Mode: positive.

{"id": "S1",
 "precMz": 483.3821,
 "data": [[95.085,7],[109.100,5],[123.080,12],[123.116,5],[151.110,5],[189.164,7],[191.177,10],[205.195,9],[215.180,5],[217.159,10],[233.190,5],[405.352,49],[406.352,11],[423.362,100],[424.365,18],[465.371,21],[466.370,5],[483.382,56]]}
Likely formula C32H50O3 ([M+H]+, ion C32H51O3+). Class: Prenol lipids. RT = 841 s.
Fragment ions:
- 483.382 C32H51O3+ precursor
- 465.371 C32H49O2+ (loss of H2O)
- 423.362 C30H47O+ (loss of C2H4O2)
- 405.352 C30H45+ (loss of C2H6O3)
- 233.190 C16H25O+
- 217.159 C15H21O+
- 215.180 C16H23+
- 205.195 C15H25+
- 191.177 C14H23+
- 189.164 C14H21+
- 151.110 C10H15O+
- 123.116 C9H15+
- 123.080 C8H11O+
- 109.100 C8H13+
- 95.085 C7H11+

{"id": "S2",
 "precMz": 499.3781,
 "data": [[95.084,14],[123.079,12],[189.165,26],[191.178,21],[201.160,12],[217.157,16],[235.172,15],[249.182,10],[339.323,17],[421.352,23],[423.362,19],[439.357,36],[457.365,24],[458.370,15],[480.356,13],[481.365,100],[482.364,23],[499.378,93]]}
Tentative composition C32H51O4+. RT = 844 s.
Fragment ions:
- 499.378 C32H51O4+ precursor
- 481.365 C32H49O3+ (loss of H2O)
- 457.365 C30H49O3+ (loss of C2H2O)
- 439.357 C30H47O2+ (loss of C2H4O2)
- 423.362 C30H47O+ (loss of C2H4O3)
- 339.323 C22H43O2+
- 249.182 C16H25O2+
- 217.157 C15H21O+
- 191.178 C14H23+
- 189.165 C14H21+
- 123.079 C8H11O+
- 95.084 C7H11+

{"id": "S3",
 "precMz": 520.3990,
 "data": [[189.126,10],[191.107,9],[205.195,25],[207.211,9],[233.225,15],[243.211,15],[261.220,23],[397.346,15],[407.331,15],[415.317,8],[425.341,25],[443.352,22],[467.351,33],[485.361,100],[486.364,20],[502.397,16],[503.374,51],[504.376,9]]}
Tentative composition C31H54NO5+. RT = 844 s.
Fragment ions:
- 503.374 C31H51O5+ (loss of NH3)
- 485.361 C31H49O4+ (loss of H2O + NH3)
- 467.351 C31H47O3+ (loss of 2 H2O + NH3)
- 443.352 C29H47O3+ (loss of C2H7NO2)
- 425.341 C29H45O2+ (loss of C2H9NO3)
- 415.317 C27H43O3+
- 407.331 C29H43O+
- 397.346 C28H45O+
- 261.220 C18H29O+
- 243.211 C18H27+
- 233.225 C17H29+
- 207.211 C15H27+
- 205.195 C15H25+
- 191.107 C12H15O2+
- 189.126 C13H17O+

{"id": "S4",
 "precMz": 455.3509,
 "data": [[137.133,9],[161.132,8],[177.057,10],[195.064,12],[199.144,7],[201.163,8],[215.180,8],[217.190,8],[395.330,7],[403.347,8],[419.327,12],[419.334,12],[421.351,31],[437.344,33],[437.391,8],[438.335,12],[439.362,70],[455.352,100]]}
Composition C30H47O3+; not identified further. A better scan would help confirm this. RT = 848 s

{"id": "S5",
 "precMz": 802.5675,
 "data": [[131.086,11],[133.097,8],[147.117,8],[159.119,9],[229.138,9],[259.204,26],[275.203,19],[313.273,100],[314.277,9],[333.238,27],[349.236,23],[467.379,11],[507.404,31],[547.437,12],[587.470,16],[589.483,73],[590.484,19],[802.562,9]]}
No annotation. RT = 849 s

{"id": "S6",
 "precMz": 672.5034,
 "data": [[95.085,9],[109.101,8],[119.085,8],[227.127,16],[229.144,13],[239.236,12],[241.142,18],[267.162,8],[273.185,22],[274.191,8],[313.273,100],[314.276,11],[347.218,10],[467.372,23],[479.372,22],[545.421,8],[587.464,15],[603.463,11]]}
Ranked ion formulas (unconfirmed): C37H70NO9+ (score 0.19, explains 96%). RT = 850 s

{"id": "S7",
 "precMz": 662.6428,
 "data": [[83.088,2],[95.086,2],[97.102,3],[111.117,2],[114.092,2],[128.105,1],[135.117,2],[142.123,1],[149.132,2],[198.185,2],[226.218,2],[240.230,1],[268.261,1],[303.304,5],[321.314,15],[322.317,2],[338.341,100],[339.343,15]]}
Ranked ion formulas (unconfirmed): C43H84NO3+ (score 0.69, explains 81%). If C43H84NO3+: assigned ions: 338.341 C22H44NO+, 321.314 C22H41O+, 303.304 C22H39+. RT = 852 s

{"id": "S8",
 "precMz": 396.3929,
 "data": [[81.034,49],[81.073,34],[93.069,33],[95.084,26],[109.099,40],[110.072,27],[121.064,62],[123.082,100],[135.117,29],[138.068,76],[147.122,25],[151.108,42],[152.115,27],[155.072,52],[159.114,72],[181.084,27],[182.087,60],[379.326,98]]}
Tentative composition C24H50N3O+. Another ion of the same compound would help confirm this. RT = 854 s

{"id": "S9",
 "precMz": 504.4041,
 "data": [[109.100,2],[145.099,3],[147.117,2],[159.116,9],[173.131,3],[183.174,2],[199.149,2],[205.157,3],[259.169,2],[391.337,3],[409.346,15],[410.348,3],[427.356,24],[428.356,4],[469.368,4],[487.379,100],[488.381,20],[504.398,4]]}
Tentative composition C31H54NO4+. RT = 855 s.
Fragment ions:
- 504.398 C31H54NO4+ precursor
- 487.379 C31H51O4+ (loss of NH3)
- 469.368 C31H49O3+ (loss of H2O + NH3)
- 427.356 C29H47O2+ (loss of C2H7NO2)
- 409.346 C29H45O+ (loss of C2H9NO3)
- 159.116 C12H15+

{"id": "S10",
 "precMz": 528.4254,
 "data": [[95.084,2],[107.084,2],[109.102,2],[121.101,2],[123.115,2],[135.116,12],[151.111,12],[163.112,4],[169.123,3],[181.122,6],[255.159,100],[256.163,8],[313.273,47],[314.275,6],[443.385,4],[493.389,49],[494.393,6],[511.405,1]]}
Tentative composition C30H58NO6+. RT = 868 s.
Fragment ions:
- 493.389 C30H53O5+ (loss of H2O + NH3)
- 313.273 C19H37O3+
- 255.159 C14H23O4+
- 181.122 C11H17O2+
- 151.111 C10H15O+
- 135.116 C10H15+

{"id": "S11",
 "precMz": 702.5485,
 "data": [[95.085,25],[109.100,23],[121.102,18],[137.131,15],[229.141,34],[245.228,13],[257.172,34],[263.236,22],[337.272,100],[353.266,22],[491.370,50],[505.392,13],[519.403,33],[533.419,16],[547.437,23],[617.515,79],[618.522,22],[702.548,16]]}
Tentative composition C39H76NO9+. RT = 870 s.
Fragment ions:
- 702.548 C39H76NO9+ precursor
- 353.266 C21H37O4+
- 337.272 C21H37O3+
- 263.236 C18H31O+
- 257.172 C14H25O4+
- 245.228 C18H29+
- 229.141 C12H21O4+
- 137.131 C10H17+
- 109.100 C8H13+
- 95.085 C7H11+

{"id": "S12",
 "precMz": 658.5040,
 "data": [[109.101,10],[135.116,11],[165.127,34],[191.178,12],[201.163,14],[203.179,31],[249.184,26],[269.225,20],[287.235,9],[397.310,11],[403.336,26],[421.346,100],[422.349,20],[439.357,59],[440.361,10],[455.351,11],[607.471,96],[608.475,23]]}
Likely formula C40H64O6 ([M+NH4]+, ion C40H68NO6+). A better scan would help confirm this. RT = 873 s.
Fragment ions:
- 455.351 C30H47O3+
- 439.357 C30H47O2+
- 397.310 C27H41O2+
- 287.235 C20H31O+
- 269.225 C20H29+
- 249.184 C16H25O2+
- 203.179 C15H23+
- 201.163 C15H21+
- 191.178 C14H23+
- 165.127 C11H17O+
- 135.116 C10H15+
- 109.101 C8H13+

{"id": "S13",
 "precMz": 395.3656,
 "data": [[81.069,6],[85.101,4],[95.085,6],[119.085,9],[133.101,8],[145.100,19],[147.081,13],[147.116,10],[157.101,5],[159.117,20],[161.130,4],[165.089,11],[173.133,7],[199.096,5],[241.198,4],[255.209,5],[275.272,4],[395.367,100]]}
Tentative composition C29H47+. Class: Steroids and steroid derivatives. RT = 874 s.
Candidates, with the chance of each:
- Ikshusterol, CCC(CCC(C)C1CCC2C3C(O)C=C4CC(O)CCC4(C)C3CCC12C)C(C)C as [M+H-2H2O]+, p=19%
- Stigmast-4-ene-3,6-diol, CCC(CCC(C)C1CCC2C3CC(O)C4=CC(O)CCC4(C)C3CCC12C)C(C)C as [M+H-2H2O]+, p=4%
- CCC(CCC(C)C1CCC2C3C=CC4=CC=CCC4(C)C3CCC12C)C(C)C as [M+H]+, p=4%
- something else, p=73%
Fragment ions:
- 395.367 C29H47+ precursor
- 275.272 C20H35+
- 255.209 C19H27+
- 173.133 C13H17+
- 159.117 C12H15+
- 157.101 C12H13+
- 147.116 C11H15+
- 145.100 C11H13+
- 119.085 C9H11+
- 95.085 C7H11+
- 85.101 C6H13+
- 81.069 C6H9+

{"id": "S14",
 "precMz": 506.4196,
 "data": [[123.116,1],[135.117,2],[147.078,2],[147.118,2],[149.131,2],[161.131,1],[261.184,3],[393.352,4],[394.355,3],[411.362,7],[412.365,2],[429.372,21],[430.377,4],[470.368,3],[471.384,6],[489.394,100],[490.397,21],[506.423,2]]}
Tentative composition C31H56NO4+. RT = 875 s.
Fragment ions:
- 506.423 C31H56NO4+ precursor
- 489.394 C31H53O4+ (loss of NH3)
- 471.384 C31H51O3+ (loss of H2O + NH3)
- 429.372 C29H49O2+ (loss of C2H7NO2)
- 411.362 C29H47O+ (loss of C2H9NO3)
- 393.352 C29H45+

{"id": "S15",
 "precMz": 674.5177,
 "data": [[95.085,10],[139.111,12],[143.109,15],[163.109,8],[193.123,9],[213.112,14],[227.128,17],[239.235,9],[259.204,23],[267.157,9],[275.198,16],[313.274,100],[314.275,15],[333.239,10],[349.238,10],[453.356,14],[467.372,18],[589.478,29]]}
No confident match or formula. RT = 875 s

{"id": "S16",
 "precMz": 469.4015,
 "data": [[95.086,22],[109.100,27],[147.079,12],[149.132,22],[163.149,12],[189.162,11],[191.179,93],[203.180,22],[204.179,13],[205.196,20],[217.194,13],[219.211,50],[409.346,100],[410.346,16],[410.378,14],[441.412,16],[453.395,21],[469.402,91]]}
Tentative composition C32H53O2+. Class: Prenol lipids. RT = 889 s.
Candidates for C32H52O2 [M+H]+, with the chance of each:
- CCC(=O)C12CCC(C)(C)CC1C1=CCC3C4(C)CCC(O)C(C)(C)C4CCC3(C)C1(C)CC2, p=6%
- taraxasterol acetate, C=C1CCC2(C)CCC3(C)C(CCC4C5(C)CCC(OC(C)=O)C(C)(C)C5CCC43C)C2C1C, p=4%
- beta-amyrin acetate, CC(=O)OC1CCC2(C)C(CCC3(C)C2CC=C2C4CC(C)(C)CCC4(C)CCC23C)C1(C)C, p=4%
- something else, p=86%
Fragment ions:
- 469.402 C32H53O2+ precursor
- 441.412 C31H53O+ (loss of CO)
- 409.346 C29H45O+ (loss of C3H8O)
- 219.211 C16H27+
- 217.194 C16H25+
- 205.196 C15H25+
- 203.180 C15H23+
- 191.179 C14H23+
- 189.162 C14H21+
- 163.149 C12H19+
- 147.079 C10H11O+
- 109.100 C8H13+
- 95.086 C7H11+

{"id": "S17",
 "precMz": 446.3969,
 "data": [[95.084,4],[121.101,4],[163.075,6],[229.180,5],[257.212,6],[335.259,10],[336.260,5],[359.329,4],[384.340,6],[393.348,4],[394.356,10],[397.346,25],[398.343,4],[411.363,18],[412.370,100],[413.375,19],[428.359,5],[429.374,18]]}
Likely formula C29H48O2 ([M+NH4]+, ion C29H52NO2+). RT = 891 s.
Fragment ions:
- 429.374 C29H49O2+ (loss of NH3)
- 411.363 C29H47O+ (loss of H2O + NH3)
- 397.346 C28H45O+ (loss of CH7NO)
- 393.348 C29H45+ (loss of 2 H2O + NH3)
- 163.075 C10H11O2+
- 95.084 C7H11+

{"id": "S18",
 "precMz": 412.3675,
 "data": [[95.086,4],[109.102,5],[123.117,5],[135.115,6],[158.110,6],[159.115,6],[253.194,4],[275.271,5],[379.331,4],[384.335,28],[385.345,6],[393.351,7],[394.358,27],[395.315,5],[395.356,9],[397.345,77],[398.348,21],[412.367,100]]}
Neutral losses: H2O to 394.358, C2H4 to 384.335. Fragments with one fitting formula: 123.117 C9H15+, 109.102 C8H13+, 95.086 C7H11+. RT = 892 s

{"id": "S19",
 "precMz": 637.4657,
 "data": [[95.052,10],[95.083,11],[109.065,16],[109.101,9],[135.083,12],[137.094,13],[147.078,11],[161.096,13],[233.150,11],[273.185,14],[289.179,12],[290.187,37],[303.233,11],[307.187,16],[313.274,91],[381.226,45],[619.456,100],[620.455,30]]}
Likely formula C37H64O8 ([M+H]+, ion C37H65O8+). RT = 893 s.
Fragment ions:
- 619.456 C37H63O7+ (loss of H2O)
- 381.226 C21H33O6+
- 313.274 C19H37O3+
- 307.187 C18H27O4+
- 303.233 C20H31O2+
- 289.179 C18H25O3+
- 273.185 C18H25O2+
- 161.096 C11H13O+
- 137.094 C9H13O+
- 109.101 C8H13+
- 109.065 C7H9O+

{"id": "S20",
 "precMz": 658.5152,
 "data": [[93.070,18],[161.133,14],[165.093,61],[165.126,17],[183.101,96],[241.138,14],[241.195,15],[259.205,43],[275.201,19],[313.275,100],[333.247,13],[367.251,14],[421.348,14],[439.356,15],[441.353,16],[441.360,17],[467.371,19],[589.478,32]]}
Fragments with one fitting formula: 93.070 C7H9+. RT = 894 s

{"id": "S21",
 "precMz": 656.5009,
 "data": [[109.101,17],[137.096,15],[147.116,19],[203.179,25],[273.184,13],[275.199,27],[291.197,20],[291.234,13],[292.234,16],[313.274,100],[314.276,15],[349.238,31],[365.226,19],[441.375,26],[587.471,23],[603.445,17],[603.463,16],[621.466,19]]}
Tentative composition C37H70NO8+. A better scan would help confirm this. RT = 898 s.
Fragment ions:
- 621.466 C37H65O7+ (loss of H2O + NH3)
- 603.463 C37H63O6+ (loss of 2 H2O + NH3)
- 349.238 C21H33O4+
- 313.274 C19H37O3+
- 291.234 C19H31O2+
- 291.197 C18H27O3+
- 275.199 C18H27O2+
- 273.184 C18H25O2+
- 203.179 C15H23+
- 147.116 C11H15+
- 137.096 C9H13O+
- 109.101 C8H13+

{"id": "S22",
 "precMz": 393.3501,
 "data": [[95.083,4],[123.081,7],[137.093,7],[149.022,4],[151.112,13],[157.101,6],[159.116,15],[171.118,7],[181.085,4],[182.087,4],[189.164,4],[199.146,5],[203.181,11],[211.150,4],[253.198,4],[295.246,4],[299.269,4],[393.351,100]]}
Tentative composition C29H45+. A better scan would help confirm this. RT = 900 s.
Fragment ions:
- 393.351 C29H45+ precursor
- 211.150 C16H19+
- 203.181 C15H23+
- 199.146 C15H19+
- 189.164 C14H21+
- 171.118 C13H15+
- 159.116 C12H15+
- 157.101 C12H13+
- 95.083 C7H11+

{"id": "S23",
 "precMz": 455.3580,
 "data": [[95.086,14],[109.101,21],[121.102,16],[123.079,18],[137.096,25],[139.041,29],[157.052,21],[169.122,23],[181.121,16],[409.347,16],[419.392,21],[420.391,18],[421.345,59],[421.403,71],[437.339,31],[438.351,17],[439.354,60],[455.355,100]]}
Fragments with one fitting formula: 95.086 C7H11+. RT = 901 s

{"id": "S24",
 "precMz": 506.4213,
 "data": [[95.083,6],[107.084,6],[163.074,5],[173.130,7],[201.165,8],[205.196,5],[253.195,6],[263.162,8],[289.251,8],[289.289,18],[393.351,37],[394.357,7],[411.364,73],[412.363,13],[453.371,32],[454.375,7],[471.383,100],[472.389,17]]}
Tentative composition C31H56NO4+. RT = 901 s.
Fragment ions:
- 471.383 C31H51O3+ (loss of H2O + NH3)
- 453.371 C31H49O2+ (loss of 2 H2O + NH3)
- 411.364 C29H47O+ (loss of C2H9NO3)
- 393.351 C29H45+
- 289.289 C21H37+
- 289.251 C20H33O+
- 263.162 C16H23O3+
- 253.195 C19H25+
- 205.196 C15H25+
- 201.165 C15H21+
- 173.130 C13H17+
- 163.074 C10H11O2+
- 107.084 C8H11+

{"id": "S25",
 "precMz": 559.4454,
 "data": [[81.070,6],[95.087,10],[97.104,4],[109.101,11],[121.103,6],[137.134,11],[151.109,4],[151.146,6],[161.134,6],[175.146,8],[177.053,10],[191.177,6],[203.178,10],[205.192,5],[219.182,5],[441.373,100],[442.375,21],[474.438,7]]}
Tentative composition C34H59N2O4+. Another ion of the same compound would help confirm this. RT = 906 s.
Fragment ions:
- 441.373 C30H49O2+
- 205.192 C10H25N2O2+
- 203.178 C15H23+
- 177.053 C10H9O3+
- 151.109 C5H15N2O3+
- 137.134 C10H17+
- 109.101 C8H13+
- 95.087 C7H11+
- 81.070 C6H9+

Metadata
Sample origin: Euphorbia milii
Acquired on: Maxis II q-TOF
Preparation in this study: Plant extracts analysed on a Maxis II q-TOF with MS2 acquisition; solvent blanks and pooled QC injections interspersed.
Study design: Untargeted LC-MS/MS profiling of various Euphorbia species and plant parts (stems, trunks, pools) with QC and solvent blank runs. The design compares species, with no intervention.
Dataset: Various plant parts
Tags: Euphorbia, LC-MS
Repository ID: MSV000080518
